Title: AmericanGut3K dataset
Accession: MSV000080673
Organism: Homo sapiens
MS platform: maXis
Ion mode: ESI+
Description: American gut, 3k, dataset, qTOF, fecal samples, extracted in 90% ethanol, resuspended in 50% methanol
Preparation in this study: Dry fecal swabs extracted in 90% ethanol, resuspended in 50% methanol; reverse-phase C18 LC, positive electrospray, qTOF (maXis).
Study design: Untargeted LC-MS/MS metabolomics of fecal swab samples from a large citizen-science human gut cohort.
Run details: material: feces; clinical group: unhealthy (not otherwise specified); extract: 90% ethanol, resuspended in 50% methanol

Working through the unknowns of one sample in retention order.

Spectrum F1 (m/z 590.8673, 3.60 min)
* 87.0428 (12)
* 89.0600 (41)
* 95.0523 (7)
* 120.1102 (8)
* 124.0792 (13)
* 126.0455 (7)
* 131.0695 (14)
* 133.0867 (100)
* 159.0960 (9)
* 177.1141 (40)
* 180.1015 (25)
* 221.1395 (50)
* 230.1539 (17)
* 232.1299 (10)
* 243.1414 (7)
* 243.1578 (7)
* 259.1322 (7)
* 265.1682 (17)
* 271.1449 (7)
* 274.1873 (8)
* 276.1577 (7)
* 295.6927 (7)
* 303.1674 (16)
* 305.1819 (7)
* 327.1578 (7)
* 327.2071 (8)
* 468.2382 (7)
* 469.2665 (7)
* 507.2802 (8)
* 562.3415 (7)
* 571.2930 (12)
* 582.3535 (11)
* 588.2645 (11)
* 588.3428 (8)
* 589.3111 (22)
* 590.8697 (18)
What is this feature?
Low-mass fragments fit 133.0867 C6H13O3+, 89.0600 C4H9O2+.

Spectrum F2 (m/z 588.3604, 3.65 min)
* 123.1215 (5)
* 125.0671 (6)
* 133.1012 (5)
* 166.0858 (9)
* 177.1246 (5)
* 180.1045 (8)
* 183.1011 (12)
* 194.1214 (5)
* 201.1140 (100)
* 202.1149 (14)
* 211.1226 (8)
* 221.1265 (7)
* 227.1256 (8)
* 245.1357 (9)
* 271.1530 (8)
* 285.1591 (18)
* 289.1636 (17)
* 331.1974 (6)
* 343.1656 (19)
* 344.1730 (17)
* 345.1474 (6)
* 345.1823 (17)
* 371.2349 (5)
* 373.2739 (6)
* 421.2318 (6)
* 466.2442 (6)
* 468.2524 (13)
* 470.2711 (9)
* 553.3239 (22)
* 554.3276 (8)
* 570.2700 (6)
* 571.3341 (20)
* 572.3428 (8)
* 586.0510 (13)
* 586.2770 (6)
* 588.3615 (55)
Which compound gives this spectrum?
Composition C26H54NO13+; not identified further. A better scan would help confirm this.

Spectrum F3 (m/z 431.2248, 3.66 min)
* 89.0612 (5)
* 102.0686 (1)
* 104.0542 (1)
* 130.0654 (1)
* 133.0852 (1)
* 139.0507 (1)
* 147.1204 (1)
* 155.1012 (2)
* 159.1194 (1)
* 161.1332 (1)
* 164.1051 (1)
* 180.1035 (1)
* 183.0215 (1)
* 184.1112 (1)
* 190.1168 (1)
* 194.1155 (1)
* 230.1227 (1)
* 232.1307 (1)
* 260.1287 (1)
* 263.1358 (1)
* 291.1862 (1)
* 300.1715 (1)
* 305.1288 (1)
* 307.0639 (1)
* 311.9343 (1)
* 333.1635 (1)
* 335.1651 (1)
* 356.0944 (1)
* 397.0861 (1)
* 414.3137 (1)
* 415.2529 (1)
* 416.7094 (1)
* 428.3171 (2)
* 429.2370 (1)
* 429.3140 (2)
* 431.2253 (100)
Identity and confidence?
Composition C19H36NaO9+; not identified further. Another ion of the same compound would help confirm this.

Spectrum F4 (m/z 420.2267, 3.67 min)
* 84.0851 (2)
* 89.0596 (3)
* 117.0622 (2)
* 126.0913 (6) "C7H12NO+"
* 130.0639 (2)
* 133.0863 (5)
* 141.0588 (2)
* 143.1135 (2)
* 146.0935 (3)
* 155.0983 (2)
* 177.1234 (2)
* 180.1001 (2)
* 187.0682 (2)
* 191.0679 (3)
* 220.0972 (3)
* 221.1029 (6)
* 222.1191 (2)
* 232.1224 (2)
* 235.1224 (12) "C16H15N2+"
* 236.1354 (6)
* 237.1321 (3)
* 253.1333 (2)
* 259.2093 (2)
* 261.1256 (3)
* 271.1634 (3)
* 280.1207 (3)
* 293.1258 (2)
* 294.1333 (4)
* 295.1455 (100) "C18H19N2O2+"
* 296.1484 (23)
* 302.1577 (2)
* 326.1687 (2)
* 369.1407 (3)
* 401.1920 (3)
* 418.2125 (4)
* 420.2289 (55) "C25H30N3O3+ (precursor)"
Best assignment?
Tentative composition C25H30N3O3+. (p = 0.51)

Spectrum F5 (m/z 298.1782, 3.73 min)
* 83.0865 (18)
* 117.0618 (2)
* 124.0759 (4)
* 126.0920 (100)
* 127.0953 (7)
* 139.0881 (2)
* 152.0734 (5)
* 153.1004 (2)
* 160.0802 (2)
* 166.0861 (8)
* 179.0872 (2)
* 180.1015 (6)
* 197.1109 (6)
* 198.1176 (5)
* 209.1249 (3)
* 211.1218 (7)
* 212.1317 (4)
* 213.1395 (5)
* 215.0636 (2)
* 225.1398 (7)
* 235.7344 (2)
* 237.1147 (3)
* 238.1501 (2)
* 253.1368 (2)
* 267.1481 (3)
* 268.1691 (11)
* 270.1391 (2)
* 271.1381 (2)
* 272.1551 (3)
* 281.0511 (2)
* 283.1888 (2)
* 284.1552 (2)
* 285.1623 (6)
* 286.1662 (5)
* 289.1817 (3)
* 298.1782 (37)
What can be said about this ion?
Precursor loses CH2O to 268.1691. Low-mass fragments fit 126.0920 C7H12NO+, 83.0865 C6H11+.

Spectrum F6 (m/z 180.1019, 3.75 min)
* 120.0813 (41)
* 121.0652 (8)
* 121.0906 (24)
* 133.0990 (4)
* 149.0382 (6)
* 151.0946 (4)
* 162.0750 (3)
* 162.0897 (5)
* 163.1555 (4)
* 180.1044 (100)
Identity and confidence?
Precursor loses C2H4O2 to 120.0813. Low-mass fragments fit 121.0652 C8H9O+, 120.0813 C8H10N+.

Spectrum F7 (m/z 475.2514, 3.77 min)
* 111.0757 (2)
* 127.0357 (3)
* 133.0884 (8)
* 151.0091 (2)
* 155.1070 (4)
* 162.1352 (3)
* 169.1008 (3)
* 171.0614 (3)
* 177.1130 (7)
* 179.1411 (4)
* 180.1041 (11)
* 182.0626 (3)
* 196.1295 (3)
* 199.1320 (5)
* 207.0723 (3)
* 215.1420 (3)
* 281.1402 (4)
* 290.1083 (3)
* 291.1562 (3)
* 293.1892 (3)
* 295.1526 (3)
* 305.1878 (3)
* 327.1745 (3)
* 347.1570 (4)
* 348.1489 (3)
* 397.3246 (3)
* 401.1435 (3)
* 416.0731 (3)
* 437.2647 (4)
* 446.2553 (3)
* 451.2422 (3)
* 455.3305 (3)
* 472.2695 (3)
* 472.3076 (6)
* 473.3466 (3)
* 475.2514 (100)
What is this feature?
Tentative composition C21H40NaO10+. Another ion of the same compound would help confirm this.

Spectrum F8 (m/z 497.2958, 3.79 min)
* 89.0590 (9) "C4H9O2+"
* 108.0810 (4)
* 125.0978 (7)
* 126.0910 (4)
* 133.0852 (11)
* 136.1173 (3)
* 152.0722 (3)
* 158.0808 (3)
* 163.1141 (3)
* 166.0950 (3)
* 177.1128 (6) "C8H17O4+"
* 180.1053 (4)
* 181.0448 (3)
* 189.1131 (3)
* 197.1171 (5) "C11H17O3+"
* 204.0983 (4)
* 215.1280 (100) "C11H19O4+"
* 216.1302 (16)
* 259.1576 (11)
* 285.1653 (3)
* 293.1454 (3)
* 303.1790 (8)
* 304.1746 (4)
* 314.1601 (5)
* 317.1570 (3)
* 345.1807 (4)
* 347.1774 (3)
* 347.2061 (7) "C17H31O7+"
* 368.0975 (4)
* 391.2310 (3)
* 401.1335 (4)
* 422.3002 (3)
* 479.2389 (4)
* 479.2843 (27) "C23H43O10+"
* 480.2840 (11)
* 490.7582 (3)
What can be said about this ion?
Tentative composition C23H45O11+. A better scan would help confirm this. (p = 0.76).
Possible structures for C23H44O11 [M+H]+ (probability): 0.15 C#CCOCCOCCOCCOCCOCCOCCOCCOCCOCCOCCO; 0.85 none of these

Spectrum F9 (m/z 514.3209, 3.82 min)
* 83.0903 (3)
* 84.0800 (3)
* 89.0607 (9) "C4H9O2+"
* 91.0731 (4)
* 126.0921 (4)
* 133.0855 (10) "C6H13O3+"
* 151.0399 (3)
* 171.0978 (3)
* 173.0292 (3)
* 177.1105 (6)
* 179.0688 (3)
* 180.1037 (10)
* 195.1256 (3)
* 197.0901 (5)
* 197.1185 (4) "C11H17O3+"
* 215.1284 (100) "C11H19O4+"
* 216.1333 (12)
* 223.1434 (7)
* 241.1443 (5) "C13H21O4+"
* 251.0829 (3)
* 254.1454 (3)
* 259.1562 (7)
* 260.1570 (3)
* 303.1826 (13)
* 305.1886 (4)
* 313.1489 (3)
* 326.1549 (3)
* 347.2095 (6)
* 391.2236 (5)
* 479.2809 (21)
* 480.1981 (3)
* 480.2958 (4)
* 497.3010 (18)
* 498.3004 (7)
* 512.3239 (7)
* 514.3220 (25) "C23H48NO11+ (precursor)"
Which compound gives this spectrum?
C23H48NO11+; most likely C23H44O11 as [M+NH4]+. No structure assigned. A better scan would help confirm this. (p = 0.79).
Possible structures for C23H44O11 [M+NH4]+ (probability): 0.12 O=C(O)CCCCCCCC(=O)OCCOCCOCCOCCOCCOCCOCCO (in silico); 0.05 O=C(CCCCCCCC(=O)OCCOCCOCCOCCO)OCCOCCOCCO (in silico); 0.83 none of these

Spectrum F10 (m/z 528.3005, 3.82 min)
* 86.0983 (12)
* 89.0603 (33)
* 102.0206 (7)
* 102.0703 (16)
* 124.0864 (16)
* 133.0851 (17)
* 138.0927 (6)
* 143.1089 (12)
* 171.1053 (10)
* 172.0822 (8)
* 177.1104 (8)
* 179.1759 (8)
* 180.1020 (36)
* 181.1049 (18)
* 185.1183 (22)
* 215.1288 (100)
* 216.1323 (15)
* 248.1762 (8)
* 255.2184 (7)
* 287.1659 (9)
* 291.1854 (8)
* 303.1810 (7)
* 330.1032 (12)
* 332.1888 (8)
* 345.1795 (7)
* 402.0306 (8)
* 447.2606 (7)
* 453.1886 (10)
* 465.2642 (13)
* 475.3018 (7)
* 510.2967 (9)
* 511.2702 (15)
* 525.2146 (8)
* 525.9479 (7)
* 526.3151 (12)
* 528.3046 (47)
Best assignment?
Low-mass fragments fit 124.0864 C6H10N3+, 89.0603 C4H9O2+.

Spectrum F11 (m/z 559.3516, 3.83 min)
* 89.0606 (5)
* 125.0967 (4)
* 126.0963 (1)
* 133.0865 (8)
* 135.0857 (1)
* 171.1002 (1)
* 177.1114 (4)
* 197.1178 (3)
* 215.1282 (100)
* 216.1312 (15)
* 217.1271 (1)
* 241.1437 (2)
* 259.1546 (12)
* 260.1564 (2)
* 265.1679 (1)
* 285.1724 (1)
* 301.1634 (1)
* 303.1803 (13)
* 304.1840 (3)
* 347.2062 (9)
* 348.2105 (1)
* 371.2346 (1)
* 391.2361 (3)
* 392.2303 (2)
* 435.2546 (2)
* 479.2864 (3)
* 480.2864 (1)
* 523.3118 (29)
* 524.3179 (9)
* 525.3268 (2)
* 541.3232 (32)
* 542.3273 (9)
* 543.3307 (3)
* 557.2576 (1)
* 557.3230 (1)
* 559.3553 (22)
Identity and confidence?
Low-mass fragments fit 133.0865 C6H13O3+, 89.0606 C4H9O2+.

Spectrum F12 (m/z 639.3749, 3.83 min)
* 89.0594 (4)
* 180.1027 (20) "C10H14NO2+"
* 181.1036 (4)
* 211.1232 (9) "C14H15N2+"
* 228.1230 (4)
* 231.1152 (6)
* 245.1303 (6)
* 269.1281 (5) "C16H17N2O2+"
* 270.1330 (5)
* 271.1449 (6) "C16H19N2O2+"
* 283.1434 (5) "C17H19N2O2+"
* 285.1608 (20) "C17H21N2O2+"
* 286.1630 (4)
* 289.1534 (5)
* 298.1694 (4)
* 301.1521 (7) "C12H21N4O5+"
* 303.1700 (10) "C17H23N2O3+"
* 305.1845 (4)
* 329.1492 (12) "C18H21N2O4+"
* 343.1662 (27) "C19H23N2O4+"
* 344.1730 (61) "C19H24N2O4+•"
* 345.1735 (12)
* 347.1562 (5)
* 348.1642 (5)
* 409.2294 (4)
* 458.2284 (4)
* 468.2502 (80) "C26H34N3O5+"
* 469.2540 (41)
* 470.2587 (10)
* 500.2378 (6)
* 518.2446 (4)
* 593.3348 (100) "C33H45N4O6+"
* 594.3372 (26)
* 595.3386 (11)
* 636.3058 (4)
* 639.3754 (53) "C35H51N4O7+ (precursor)"
Best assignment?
C35H51N4O7+; most likely C35H50N4O7 as [M+H]+. No structure assigned. (p = 0.90)

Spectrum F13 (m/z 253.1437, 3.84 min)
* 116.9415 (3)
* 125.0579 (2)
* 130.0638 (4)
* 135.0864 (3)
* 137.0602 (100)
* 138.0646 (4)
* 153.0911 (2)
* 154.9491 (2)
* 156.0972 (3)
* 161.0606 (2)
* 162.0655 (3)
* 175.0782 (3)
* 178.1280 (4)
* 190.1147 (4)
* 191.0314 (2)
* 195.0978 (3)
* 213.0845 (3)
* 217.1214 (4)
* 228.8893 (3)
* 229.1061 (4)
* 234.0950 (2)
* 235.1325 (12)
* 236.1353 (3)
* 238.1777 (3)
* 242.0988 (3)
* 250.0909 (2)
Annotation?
Precursor loses H2O to 235.1325. Candidate ion formulas, none certain: C14H21O4+, score 0.55. If right, neutral C14H20O4, [M+H]+. Assuming C14H21O4+: assigned ions: 235.1325 C14H19O3+, 137.0602 C8H9O2+.

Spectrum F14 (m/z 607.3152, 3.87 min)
* 89.0605 (1)
* 120.0804 (3)
* 122.0966 (2)
* 124.0765 (8) "C7H10NO+"
* 133.0682 (1)
* 136.0774 (1)
* 138.0902 (2)
* 164.0725 (3)
* 180.0667 (1)
* 180.1023 (100) "C10H14NO2+"
* 181.1049 (11)
* 182.0809 (2)
* 182.1167 (6)
* 215.1289 (3)
* 216.1333 (3)
* 247.1837 (1)
* 287.1371 (2)
* 301.1545 (4) "C17H21N2O3+"
* 303.0274 (1)
* 303.1714 (60) "C17H23N2O3+"
* 304.1709 (9) "C21H22NO+"
* 305.1808 (4)
* 307.2068 (3)
* 317.0989 (1)
* 317.1487 (7)
* 318.1535 (1)
* 347.1600 (1)
* 464.2276 (1)
* 470.2319 (1)
* 482.2287 (6) "C26H32N3O6+"
* 483.2405 (2)
* 484.2507 (2)
* 587.3483 (1)
* 593.3295 (1)
* 604.3829 (2)
* 605.3526 (2)
What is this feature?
C33H43N4O7+; most likely C33H42N4O7 as [M+H]+. No structure assigned. (p = 0.87)

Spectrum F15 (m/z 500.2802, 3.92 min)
* 146.1001 (1)
* 149.0687 (1)
* 160.1041 (1)
* 170.1039 (1)
* 180.1007 (2)
* 181.1065 (1)
* 182.1214 (1)
* 195.1019 (1)
* 199.1350 (1)
* 225.1242 (1)
* 233.1317 (1)
* 305.1851 (1)
* 355.1914 (1)
* 380.2772 (2)
* 380.3311 (71) "C25H43NNa+"
* 381.3346 (18)
* 382.3467 (2)
* 396.3281 (1)
* 470.2681 (1)
* 481.1983 (1)
* 497.3030 (1)
* 498.3198 (1)
* 500.2800 (100) "C27H43NNaO4S+ (precursor)"
What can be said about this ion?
Tentative composition C27H43NNaO4S+. (p = 0.64).
Possible structures for C27H43NO4S [M+Na]+ (probability): 0.12 CC1CCC2C(C)C3C(CC4C5CC=C6CC(OS(=O)(=O)O)CCC6(C)C5CCC43C)N2C1 (in silico); 0.88 none of these

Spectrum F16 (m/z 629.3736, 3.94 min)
* 89.0597 (9) "C4H9O2+"
* 133.0893 (5)
* 135.0779 (5)
* 162.0930 (4)
* 168.1003 (6)
* 177.1131 (10) "C8H17O4+"
* 180.1020 (13)
* 197.1193 (5)
* 202.0826 (5)
* 204.0603 (4)
* 205.0789 (4)
* 215.1289 (100) "C11H19O4+"
* 216.1331 (12)
* 241.1422 (6)
* 259.1567 (12)
* 260.1635 (5)
* 293.1823 (6)
* 301.1544 (4)
* 303.1716 (18)
* 305.1813 (4)
* 309.1804 (4)
* 325.1517 (4) "C13H25O9+"
* 327.1320 (10)
* 329.1428 (7)
* 347.1511 (4)
* 347.2073 (8) "C17H31O7+"
* 377.1716 (5)
* 391.2398 (4)
* 435.2571 (4)
* 479.2821 (4)
* 609.3334 (6)
* 611.3625 (30) "C29H55O13+"
* 612.3666 (6)
* 626.3183 (4)
* 627.3392 (19)
* 629.3731 (20) "C29H57O14+ (precursor)"
Which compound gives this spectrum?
C29H57O14+; most likely C29H56O14 as [M+H]+. No structure assigned. A better scan would help confirm this. (p = 0.71).
Possible structures for C29H56O14 [M+H]+ (probability): 0.35 C#CCOCCOCCOCCOCCOCCOCCOCCOCCOCCOCCOCCOCCOCCO; 0.65 none of these
